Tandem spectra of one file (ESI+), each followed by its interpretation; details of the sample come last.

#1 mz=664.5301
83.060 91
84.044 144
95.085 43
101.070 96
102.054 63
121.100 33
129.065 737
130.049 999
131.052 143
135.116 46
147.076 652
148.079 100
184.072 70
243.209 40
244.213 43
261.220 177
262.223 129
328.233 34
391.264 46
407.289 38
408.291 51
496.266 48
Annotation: Likely formula C39H70N2O6 ([M+H]+, ion C39H71N2O6+). What was isolated is the M+1 isotope of that ion. Retention time: 9.7 min. Energy setting: 27.

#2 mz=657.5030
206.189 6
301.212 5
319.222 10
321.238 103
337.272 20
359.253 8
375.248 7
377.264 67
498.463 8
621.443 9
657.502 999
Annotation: Likely formula C39H70O6 ([M+Na]+, ion C39H70NaO6+). Retention time: 9.7 min. Energy setting: 27.

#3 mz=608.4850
163.111 217 C11H15O+
184.072 197
219.173 165 C15H23O+
223.095 88 C12H15O4+
279.157 152 C16H23O4+
313.272 568 C19H37O3+
355.282 224 C21H39O4+
461.323 485
517.385 999
573.447 39
Annotation: Composition C36H66NO6+; not identified further. Likely class: Glycerolipids. Retention time: 9.7 min. Energy setting: 27.

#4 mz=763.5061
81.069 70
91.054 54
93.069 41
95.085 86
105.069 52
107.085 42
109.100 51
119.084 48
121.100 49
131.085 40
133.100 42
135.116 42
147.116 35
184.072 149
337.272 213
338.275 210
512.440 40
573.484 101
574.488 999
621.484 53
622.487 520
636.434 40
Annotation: Composition C43H73NO8P+; not identified further. What was isolated is the M+1 isotope of that ion. Retention time: 9.7 min. Energy setting: 27.

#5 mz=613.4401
81.069 8 C6H9+
109.100 14 C8H13+
121.101 9 C9H13+
135.116 13 C10H15+
149.132 8 C11H17+
151.111 9 C10H15O+
155.106 19 C9H15O2+
173.116 15 C9H17O3+
179.142 14 C12H19O+
195.137 15 C12H19O2+
277.215 38
278.218 22
284.293 24
293.209 12
294.213 11
295.225 29
296.229 20
301.175 23
312.324 25
331.185 10
357.198 7 C20H30NaO4+
613.440 999 precursor
Annotation: [M+Na]+ of C36H62O6; a weak lead is CCCCCCCCCCCCCCCC(=O)OCC(O)COC(=O)CCc1cc(C(C)(C)C)c(O)c(C(C)(C)C)c1 or something close to it. Another ion of the same compound would help confirm this. Retention time: 9.8 min. Energy setting: 27.

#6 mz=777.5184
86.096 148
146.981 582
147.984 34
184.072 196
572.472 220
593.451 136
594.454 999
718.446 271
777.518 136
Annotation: Likely the lipid PC 34:4 (C42H76NO8P, [M+Na]+). What was isolated is the M+1 isotope of that ion. Retention time: 9.8 min. Energy setting: 27.

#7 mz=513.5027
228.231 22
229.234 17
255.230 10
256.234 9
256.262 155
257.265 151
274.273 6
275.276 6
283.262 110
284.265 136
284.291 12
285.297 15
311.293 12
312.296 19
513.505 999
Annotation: Composition C32H66NO3+; not identified further. What was isolated is the M+1 isotope of that ion. Retention time: 9.8 min. Energy setting: 27.

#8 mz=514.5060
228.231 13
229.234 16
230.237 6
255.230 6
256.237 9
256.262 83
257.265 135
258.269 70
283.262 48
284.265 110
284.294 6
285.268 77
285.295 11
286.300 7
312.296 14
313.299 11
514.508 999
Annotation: Tentative composition C32H66NO3+. What was isolated is the M+2 isotope of that ion. Retention time: 9.8 min. Energy setting: 27.

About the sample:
Source: Helicoverpa armigera
Mass spectrometer: Thermo Fusion Tribrid Orbitrap
Run details: time: mid response (12-24 h); method: positive mode; material: whole larvae; treatment: artificial diet with rCanPI-7 protease inhibitor; medium: artificial diet; chromatography: Reversed phase; ACQUITY UPLC HSS T3 (100 x 2.1mm,1.8um)
Dataset: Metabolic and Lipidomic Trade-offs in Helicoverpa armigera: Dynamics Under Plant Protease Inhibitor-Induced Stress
